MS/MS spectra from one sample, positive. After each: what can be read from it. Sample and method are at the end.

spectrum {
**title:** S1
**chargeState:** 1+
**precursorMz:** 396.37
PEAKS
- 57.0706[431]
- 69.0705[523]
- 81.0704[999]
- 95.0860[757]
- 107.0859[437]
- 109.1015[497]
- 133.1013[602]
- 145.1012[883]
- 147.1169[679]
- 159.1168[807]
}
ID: Small ions: 109.1015 C8H13+, 107.0859 C8H11+, 95.0860 C7H11+, 81.0704 C6H9+. Formula: undetermined. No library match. Observed at 8.6 min.

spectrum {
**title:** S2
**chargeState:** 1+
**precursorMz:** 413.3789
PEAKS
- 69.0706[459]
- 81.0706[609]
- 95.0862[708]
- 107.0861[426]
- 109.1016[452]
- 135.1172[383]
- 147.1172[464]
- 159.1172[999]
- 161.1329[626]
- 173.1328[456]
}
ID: Small ions: 173.1328 C13H17+, 161.1329 C12H17+, 109.1016 C8H13+, 107.0861 C8H11+, 95.0862 C7H11+. Formula: undetermined. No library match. Observed at 8.6 min.

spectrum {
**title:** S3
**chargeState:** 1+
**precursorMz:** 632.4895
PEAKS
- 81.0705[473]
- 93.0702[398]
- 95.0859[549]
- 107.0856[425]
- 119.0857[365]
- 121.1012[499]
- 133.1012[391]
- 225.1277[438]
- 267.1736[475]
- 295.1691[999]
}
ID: Small ions: 119.0857 C9H11+, 107.0856 C8H11+, 95.0859 C7H11+, 93.0702 C7H9+, 81.0705 C6H9+. Formula: undetermined. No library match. Observed at 8.6 min.

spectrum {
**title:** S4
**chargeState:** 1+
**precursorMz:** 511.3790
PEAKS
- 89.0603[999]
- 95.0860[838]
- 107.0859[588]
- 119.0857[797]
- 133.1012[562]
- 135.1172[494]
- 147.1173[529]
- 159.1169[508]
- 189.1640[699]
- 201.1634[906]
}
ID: Small ions: 119.0857 C9H11+, 107.0859 C8H11+, 95.0860 C7H11+, 89.0603 C4H9O2+. Often a marker: 89.0603 (polyethylene glycol unit); isomers are possible. Formula: undetermined. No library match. Observed at 8.7 min.

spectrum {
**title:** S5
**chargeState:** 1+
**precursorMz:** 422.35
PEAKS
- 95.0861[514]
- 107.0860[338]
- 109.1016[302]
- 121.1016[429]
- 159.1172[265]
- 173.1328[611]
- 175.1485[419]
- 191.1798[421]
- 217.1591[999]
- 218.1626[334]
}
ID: Best ion formula, uncertain: C30H45O+. The selected precursor is its M+1 isotope peak. Estimated probability 0.69. Observed at 8.6 min.

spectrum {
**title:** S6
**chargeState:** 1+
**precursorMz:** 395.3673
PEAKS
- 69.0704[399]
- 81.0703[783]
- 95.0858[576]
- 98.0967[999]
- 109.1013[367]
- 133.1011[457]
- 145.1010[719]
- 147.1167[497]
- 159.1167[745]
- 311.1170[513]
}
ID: Small ions: 109.1013 C8H13+, 98.0967 C6H12N+, 95.0858 C7H11+, 81.0703 C6H9+, 69.0704 C5H9+. Formula: undetermined. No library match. Observed at 8.6 min.

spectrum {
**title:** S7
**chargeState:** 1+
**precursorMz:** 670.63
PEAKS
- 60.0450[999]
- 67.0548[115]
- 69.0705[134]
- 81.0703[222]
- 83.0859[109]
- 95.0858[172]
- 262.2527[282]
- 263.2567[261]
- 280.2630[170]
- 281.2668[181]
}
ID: Small ions: 95.0858 C7H11+, 83.0859 C6H11+, 81.0703 C6H9+, 69.0705 C5H9+, 67.0548 C5H7+. Formula: undetermined. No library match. Observed at 8.6 min.

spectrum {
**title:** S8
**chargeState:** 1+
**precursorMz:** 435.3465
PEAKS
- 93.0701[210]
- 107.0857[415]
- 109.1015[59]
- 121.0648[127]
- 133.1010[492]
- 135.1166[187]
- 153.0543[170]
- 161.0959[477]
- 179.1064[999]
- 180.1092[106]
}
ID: Small ions: 161.0959 C11H13O+, 121.0648 C8H9O+, 109.1015 C8H13+, 107.0857 C8H11+, 93.0701 C7H9+. Formula: undetermined. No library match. Observed at 8.6 min.

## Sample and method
Source: Euphorbiaceae
Mass spectrometer: Q-Exactive Plus
Preparation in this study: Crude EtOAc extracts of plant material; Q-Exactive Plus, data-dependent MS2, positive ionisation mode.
Material: plant crude extract
Method: Q-Exactive Plus, ddMS2, positive mode
Setting: New Caledonia
Extract: ethyl acetate
Data set: New Caledonian Euphorbiaceae part1
Keywords: euphorbiaceae, new-caledonia
MassIVE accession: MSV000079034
